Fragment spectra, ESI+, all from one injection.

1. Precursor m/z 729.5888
72.081	7	C4H10N+
81.065	6
86.096	41	C5H12N+
104.107	26	C5H14NO+
184.073	53	C5H15NO4P+
280.264	7	C18H34NO+
308.294	5	C20H38NO+
546.524	15	C36H68NO2+
670.517	100	C38H73NO6P+ (loss of C3H9N)
729.590	97	precursor
Interpretation: Probably SM 36:2;O2, C41H81N2O6P, as [M+H]+. tR 15.8 min.

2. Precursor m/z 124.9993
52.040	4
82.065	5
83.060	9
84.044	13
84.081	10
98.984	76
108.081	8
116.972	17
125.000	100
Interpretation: Likely inorganic or metal-containing ion. This scan alone may not settle the call. tR 17.5 min.

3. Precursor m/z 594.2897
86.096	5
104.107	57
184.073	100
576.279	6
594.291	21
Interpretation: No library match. No formula scored well. Small ions: 104.107 C5H14NO+, 86.096 C5H12N+. Often a marker: 104.107 (choline); isomers are possible. tR 17.9 min.

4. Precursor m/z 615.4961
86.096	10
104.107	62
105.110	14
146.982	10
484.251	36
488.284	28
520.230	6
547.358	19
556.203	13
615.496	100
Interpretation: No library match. No formula scored well. Small ions: 104.107 C5H14NO+, 86.096 C5H12N+. Often a marker: 104.107 (choline), 86.096 (leucine or isoleucine immonium); isomers are possible. tR 18.0 min.

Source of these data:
Organism: Homo sapiens
This injection: material: serum (reference material SRM 971); method: LC-MS/MS positive, data-dependent MS2 setting IE1
Data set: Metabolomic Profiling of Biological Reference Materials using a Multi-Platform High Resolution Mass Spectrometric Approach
Tags: Metabolomics, Biofluid
Repository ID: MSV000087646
